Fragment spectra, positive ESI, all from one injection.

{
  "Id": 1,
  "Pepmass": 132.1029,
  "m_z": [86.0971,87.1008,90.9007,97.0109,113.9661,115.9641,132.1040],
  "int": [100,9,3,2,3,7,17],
  "annotation": ["C5H12N+","","","","","",""]
}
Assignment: Ion C6H14NO2+, likely [M+H]+ of C6H13NO2; structure open. This scan alone may not settle the call. (p = 0.87). tR 311 s.
Structure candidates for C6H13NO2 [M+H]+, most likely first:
- Leucine, CC(C)CC(N)C(=O)O 0.43
- Isoleucine, CCC(C)C(N)C(=O)O 0.06
- something else 0.51

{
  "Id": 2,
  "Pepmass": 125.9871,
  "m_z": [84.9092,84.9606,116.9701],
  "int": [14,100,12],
  "annotation": ["","CH3Cl2+",""]
}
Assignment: Best ion formula, uncertain: C3H6Cl2N+. (p = 0.51). tR 304 s.

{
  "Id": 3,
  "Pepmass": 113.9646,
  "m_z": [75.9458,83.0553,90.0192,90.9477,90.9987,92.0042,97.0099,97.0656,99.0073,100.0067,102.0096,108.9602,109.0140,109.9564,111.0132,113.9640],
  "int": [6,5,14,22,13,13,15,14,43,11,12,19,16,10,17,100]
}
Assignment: Not annotated. tR 320 s.

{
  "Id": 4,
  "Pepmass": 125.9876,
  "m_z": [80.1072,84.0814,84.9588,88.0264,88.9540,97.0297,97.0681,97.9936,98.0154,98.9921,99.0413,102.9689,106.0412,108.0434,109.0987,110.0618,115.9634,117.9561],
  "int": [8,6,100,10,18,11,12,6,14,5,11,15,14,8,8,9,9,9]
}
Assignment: Likely inorganic or metal-containing ion. This scan alone may not settle the call. (p = 0.77). tR 296 s.

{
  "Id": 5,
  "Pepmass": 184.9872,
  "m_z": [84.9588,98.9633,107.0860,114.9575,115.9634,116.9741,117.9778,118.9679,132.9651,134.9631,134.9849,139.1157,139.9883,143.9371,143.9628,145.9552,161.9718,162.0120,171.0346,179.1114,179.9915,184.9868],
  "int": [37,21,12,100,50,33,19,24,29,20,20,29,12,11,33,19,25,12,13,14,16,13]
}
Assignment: Not annotated. tR 353 s.

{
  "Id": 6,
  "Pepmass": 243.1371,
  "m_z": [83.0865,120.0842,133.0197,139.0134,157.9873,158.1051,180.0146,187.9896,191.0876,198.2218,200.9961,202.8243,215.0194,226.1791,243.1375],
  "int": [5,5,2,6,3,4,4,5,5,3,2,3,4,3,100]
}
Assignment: Best ion formula, uncertain: C14H20NaO2+. Another ion of the same compound would help confirm this. tR 307 s.

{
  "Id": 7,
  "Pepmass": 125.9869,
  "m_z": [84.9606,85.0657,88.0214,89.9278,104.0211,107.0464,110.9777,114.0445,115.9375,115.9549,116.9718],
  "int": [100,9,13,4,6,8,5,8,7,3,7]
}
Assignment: Likely inorganic or metal-containing ion. (p = 0.80). tR 297 s.

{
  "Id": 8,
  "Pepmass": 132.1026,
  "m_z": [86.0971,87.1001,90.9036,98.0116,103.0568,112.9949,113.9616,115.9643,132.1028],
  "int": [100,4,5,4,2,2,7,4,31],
  "annotation": ["C5H12N+","","","","","","","","precursor"]
}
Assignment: [M+H]+ of C6H13NO2; a weak lead is Leucine, CC(C)CC(N)C(=O)O or something close to it. This scan alone may not settle the call. (p = 0.56). tR 336 s.
Structure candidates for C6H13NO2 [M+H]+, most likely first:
- Leucine, CC(C)CC(N)C(=O)O 0.56
- Isoleucine, CCC(C)C(N)C(=O)O 0.06
- something else 0.38

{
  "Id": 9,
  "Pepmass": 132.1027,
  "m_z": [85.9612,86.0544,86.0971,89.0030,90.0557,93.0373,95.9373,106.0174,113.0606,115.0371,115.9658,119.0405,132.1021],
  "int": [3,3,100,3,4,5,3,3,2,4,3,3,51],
  "annotation": ["","","C5H12N+","","","","","","","","","","precursor"]
}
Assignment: Ion C6H14NO2+, likely [M+H]+ of C6H13NO2; structure open. Class: Carboxylic acids and derivatives. This scan alone may not settle the call. (p = 0.90). tR 287 s.
Structure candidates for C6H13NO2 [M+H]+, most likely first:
- Leucine, CC(C)CC(N)C(=O)O 0.10
- Isoleucine, CCC(C)C(N)C(=O)O 0.03
- something else 0.87

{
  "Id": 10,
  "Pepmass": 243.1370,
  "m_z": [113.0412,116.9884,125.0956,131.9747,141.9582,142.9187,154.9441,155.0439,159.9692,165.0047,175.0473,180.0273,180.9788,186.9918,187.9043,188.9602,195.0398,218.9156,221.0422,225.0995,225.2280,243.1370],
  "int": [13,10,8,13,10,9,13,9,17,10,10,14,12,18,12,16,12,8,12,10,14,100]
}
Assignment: Best ion formula, uncertain: C14H20NaO2+. Another ion of the same compound would help confirm this. Much of the strong signal is not assigned to this ion. tR 309 s.

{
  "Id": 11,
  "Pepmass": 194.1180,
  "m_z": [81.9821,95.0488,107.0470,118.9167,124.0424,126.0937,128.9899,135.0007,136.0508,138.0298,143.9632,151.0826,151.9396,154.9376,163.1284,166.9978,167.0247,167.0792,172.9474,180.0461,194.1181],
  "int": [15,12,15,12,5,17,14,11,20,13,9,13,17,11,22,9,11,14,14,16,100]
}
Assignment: Composition C11H16NO2+; not identified further. Much of the strong signal is not assigned to this ion. tR 297 s.

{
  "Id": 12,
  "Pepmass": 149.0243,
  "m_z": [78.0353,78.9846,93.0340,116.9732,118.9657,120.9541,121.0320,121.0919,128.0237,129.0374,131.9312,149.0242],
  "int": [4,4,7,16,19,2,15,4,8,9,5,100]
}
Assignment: Best ion formula, uncertain: C8H5O3+. This scan alone may not settle the call. tR 344 s.

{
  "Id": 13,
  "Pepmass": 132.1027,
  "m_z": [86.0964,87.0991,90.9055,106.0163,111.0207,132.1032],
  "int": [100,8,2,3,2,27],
  "annotation": ["C5H12N+","","","","","precursor"]
}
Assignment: Ion C6H14NO2+, likely [M+H]+ of C6H13NO2; structure open. This scan alone may not settle the call. (p = 0.92). tR 302 s.
Structure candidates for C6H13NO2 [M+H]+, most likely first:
- Leucine, CC(C)CC(N)C(=O)O 0.41
- Isoleucine, CCC(C)C(N)C(=O)O 0.08
- something else 0.51

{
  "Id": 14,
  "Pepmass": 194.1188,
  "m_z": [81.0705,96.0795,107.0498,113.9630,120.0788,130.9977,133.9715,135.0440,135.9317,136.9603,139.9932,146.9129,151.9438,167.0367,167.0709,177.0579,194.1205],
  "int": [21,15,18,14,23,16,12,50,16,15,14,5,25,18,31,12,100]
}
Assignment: Losses from the precursor: C3H9N to 135.0440. tR 339 s.

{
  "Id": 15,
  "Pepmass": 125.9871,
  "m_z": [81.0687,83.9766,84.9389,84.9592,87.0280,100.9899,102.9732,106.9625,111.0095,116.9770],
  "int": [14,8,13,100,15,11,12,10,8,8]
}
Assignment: Likely inorganic or metal-containing ion. (p = 0.80). tR 299 s.

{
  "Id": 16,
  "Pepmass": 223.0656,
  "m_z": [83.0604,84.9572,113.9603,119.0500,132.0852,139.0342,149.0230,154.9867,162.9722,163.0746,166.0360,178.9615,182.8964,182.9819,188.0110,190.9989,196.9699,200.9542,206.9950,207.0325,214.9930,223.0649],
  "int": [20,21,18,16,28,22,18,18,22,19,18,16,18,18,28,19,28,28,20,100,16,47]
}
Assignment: Best ion formula, uncertain: C9H19S3+. This scan alone may not settle the call. Much of the strong signal is not assigned to this ion. tR 293 s.

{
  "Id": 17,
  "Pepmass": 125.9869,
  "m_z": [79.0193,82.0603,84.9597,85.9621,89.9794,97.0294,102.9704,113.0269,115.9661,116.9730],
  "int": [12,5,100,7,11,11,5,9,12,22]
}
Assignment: Likely inorganic or metal-containing ion. (p = 0.80). tR 300 s.

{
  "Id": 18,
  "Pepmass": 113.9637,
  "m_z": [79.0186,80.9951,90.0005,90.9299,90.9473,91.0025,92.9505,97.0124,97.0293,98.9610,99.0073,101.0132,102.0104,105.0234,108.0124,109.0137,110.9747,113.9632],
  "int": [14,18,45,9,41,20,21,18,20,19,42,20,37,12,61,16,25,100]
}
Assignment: No annotation. tR 339 s.

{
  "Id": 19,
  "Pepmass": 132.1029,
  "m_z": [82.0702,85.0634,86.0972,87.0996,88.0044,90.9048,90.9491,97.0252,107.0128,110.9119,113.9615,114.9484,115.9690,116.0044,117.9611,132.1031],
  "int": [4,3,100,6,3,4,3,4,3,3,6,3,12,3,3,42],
  "annotation": ["","","C5H12N+","","","","","","","","","","","","","precursor"]
}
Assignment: [M+H]+ of C6H13NO2; a weak lead is Leucine, CC(C)CC(N)C(=O)O or something close to it. This scan alone may not settle the call. (p = 0.53). tR 318 s.
Structure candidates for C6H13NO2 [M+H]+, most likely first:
- Leucine, CC(C)CC(N)C(=O)O 0.53
- Isoleucine, CCC(C)C(N)C(=O)O 0.07
- something else 0.40

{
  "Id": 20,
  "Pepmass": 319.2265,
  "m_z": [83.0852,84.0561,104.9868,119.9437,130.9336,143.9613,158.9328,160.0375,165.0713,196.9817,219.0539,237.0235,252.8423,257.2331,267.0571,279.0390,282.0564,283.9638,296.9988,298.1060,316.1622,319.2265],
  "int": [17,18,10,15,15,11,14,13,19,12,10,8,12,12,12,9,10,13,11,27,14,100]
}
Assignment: Best ion formula, uncertain: C18H32NaO3+. This scan alone may not settle the call. Much of the strong signal is not assigned to this ion. tR 314 s.

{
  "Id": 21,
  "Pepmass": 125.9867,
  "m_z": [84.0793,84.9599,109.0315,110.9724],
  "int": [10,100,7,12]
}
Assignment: Likely inorganic or metal-containing ion. This scan alone may not settle the call. (p = 0.70). tR 294 s.

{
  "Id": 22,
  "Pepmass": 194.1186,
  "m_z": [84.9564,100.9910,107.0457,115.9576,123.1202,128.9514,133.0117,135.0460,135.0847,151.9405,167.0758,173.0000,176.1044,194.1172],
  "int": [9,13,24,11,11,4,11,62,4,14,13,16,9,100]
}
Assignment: Best ion formula, uncertain: C11H16NO2+. Much of the strong signal is not assigned to this ion. tR 296 s.

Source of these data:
MS platform: maXis
Run details: run type: blank
Data set: CMI - UVA Fecal Metabolomics 10.11.2018
Keywords: CMI, GNPS, Fecal, Metabolomics
Accession: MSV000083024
